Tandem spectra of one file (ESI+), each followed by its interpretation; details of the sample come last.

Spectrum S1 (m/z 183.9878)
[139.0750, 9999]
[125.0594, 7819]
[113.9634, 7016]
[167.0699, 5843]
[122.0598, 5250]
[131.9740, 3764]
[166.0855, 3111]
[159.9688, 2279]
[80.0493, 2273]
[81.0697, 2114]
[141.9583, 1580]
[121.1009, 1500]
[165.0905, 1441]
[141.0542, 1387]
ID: No confident formula. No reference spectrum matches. Observed at 1.1 min.

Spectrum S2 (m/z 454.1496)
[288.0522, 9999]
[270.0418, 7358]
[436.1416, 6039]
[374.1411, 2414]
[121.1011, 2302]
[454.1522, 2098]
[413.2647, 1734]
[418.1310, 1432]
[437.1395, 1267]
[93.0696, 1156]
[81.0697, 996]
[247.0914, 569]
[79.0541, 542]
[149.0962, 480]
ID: Small ions: 121.1011 C9H13+, 93.0696 C7H9+, 81.0697 C6H9+, 79.0541 C6H7+. No confident formula. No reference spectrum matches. Observed at 1.9 min.

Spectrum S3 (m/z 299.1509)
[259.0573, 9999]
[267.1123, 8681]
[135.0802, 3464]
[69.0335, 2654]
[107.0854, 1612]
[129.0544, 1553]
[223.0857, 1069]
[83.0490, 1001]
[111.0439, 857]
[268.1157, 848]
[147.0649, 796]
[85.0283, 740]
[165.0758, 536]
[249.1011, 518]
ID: Small ions: 135.0802 C9H11O+, 111.0439 C6H7O2+, 107.0854 C8H11+, 85.0283 C4H5O2+, 83.0490 C5H7O+, 69.0335 C4H5O+. No confident formula. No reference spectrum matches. Observed at 3.5 min.

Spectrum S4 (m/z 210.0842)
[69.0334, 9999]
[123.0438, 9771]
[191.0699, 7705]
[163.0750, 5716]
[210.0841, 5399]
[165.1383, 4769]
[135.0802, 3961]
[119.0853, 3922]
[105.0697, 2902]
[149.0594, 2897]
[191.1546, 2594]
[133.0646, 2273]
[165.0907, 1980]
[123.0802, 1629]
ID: Small ions: 69.0334 C4H5O+. No confident formula. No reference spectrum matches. Observed at 3.5 min.

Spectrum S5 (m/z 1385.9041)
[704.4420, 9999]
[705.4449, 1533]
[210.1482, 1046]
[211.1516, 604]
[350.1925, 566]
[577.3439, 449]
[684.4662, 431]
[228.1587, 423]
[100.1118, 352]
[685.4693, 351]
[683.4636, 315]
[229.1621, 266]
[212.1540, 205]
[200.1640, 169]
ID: Tentative composition C72H126N6NaO18+. This ion alone may not settle the call. Some main peaks are unassigned, so the spectrum may be mixed. Observed at 8.1 min.

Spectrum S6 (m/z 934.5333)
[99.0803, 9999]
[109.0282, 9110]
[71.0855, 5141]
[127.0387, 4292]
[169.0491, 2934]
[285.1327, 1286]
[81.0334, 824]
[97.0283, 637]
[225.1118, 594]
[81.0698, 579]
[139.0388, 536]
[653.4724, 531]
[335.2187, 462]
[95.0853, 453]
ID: Likely formula C46H76O18 ([M+NH4]+, ion C46H80NO18+). (p = 0.90). Observed at 9.4 min.
Fragment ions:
71.0855: C5H11+
81.0334: C5H5O+
81.0698: C6H9+
95.0853: C7H11+
97.0283: C5H5O2+
99.0803: C6H11O+
109.0282: C6H5O2+
127.0387: C6H7O3+
139.0388: C7H7O3+
169.0491: C8H9O4+
225.1118: C12H17O4+
285.1327: C14H21O6+

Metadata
Acquired on: Q Exactive
Sample metadata: run type: pooled QC; method: C18 reverse phase, positive ESI, Q Exactive
Dataset: Chemical and Genetic Fungal Diversity
